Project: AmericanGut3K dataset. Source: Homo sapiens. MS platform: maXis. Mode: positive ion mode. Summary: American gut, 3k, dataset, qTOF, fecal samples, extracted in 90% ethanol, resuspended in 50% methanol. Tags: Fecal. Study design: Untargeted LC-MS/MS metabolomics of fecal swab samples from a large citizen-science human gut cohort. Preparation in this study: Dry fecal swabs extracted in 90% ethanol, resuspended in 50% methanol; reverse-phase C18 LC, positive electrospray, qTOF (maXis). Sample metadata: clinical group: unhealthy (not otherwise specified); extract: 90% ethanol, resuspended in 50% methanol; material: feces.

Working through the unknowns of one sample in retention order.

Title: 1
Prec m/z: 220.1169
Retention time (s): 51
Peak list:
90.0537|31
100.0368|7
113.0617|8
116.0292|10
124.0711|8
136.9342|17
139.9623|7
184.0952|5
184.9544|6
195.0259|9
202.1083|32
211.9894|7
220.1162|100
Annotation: Likely formula C9H17NO5 ([M+H]+, ion C9H18NO5+).

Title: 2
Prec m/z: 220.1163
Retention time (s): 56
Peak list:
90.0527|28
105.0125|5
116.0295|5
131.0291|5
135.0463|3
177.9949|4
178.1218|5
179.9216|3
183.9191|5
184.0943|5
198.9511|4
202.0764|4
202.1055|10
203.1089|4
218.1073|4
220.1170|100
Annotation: Ion formula C9H18NO5+; adduct and structure open. A better scan would help confirm this.

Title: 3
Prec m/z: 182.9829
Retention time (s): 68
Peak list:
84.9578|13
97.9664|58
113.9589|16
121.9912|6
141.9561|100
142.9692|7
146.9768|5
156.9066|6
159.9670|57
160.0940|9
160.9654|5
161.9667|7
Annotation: Reads as inorganic or metal-containing ion. Estimated probability 0.80.

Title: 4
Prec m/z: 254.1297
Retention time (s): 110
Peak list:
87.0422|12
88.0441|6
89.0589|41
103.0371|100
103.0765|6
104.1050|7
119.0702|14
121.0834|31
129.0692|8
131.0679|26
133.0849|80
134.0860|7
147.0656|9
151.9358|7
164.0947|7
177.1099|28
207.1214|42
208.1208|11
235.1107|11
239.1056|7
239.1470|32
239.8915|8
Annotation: Small ions: 129.0692 C10H9+.

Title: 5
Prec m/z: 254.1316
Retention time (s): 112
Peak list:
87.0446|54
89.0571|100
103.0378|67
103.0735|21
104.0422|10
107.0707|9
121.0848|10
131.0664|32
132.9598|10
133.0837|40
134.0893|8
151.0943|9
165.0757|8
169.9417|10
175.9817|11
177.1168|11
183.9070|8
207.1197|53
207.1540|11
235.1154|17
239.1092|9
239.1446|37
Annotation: Small ions: 121.0848 C5H13O3+, 103.0378 C4H7O3+.

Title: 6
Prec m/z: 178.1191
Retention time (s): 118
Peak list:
91.0525|7
119.0464|26 [C6H8NaO+ loss of C3H9N]
120.0487|6
131.0018|13
136.9241|5
150.0028|6
178.1203|100 [C9H17NNaO+ precursor]
Annotation: Tentative composition C9H17NNaO+. A better scan would help confirm this. Estimated probability 0.72.

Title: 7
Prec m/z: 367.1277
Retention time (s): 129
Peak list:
79.0520|6
119.0025|5
132.1029|6
145.0167|6
163.0234|13
191.0636|6
198.0357|7
207.0506|13
218.8472|9
233.0656|16
238.9187|10
251.0830|7
275.0696|6 [C18H11O3+ loss of C2H8N2O2]
277.0946|28 [C14H15NO5+•]
279.1013|9
321.1224|100 [C19H17N2O3+ loss of CH2O2]
322.1227|14
323.1174|5
336.0384|5
363.1645|7
365.1833|9
367.1257|5 [C20H19N2O5+ precursor]
Annotation: Likely formula C20H18N2O5 ([M+H]+, ion C20H19N2O5+). A better scan would help confirm this. Estimated probability 0.76.

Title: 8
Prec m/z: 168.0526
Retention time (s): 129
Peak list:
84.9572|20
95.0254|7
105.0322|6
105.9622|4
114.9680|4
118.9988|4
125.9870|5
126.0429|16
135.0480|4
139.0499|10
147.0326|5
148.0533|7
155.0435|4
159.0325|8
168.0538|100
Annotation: Neutral losses: C2H2O to 126.0429. Small ions: 139.0499 C6H7N2O2+.
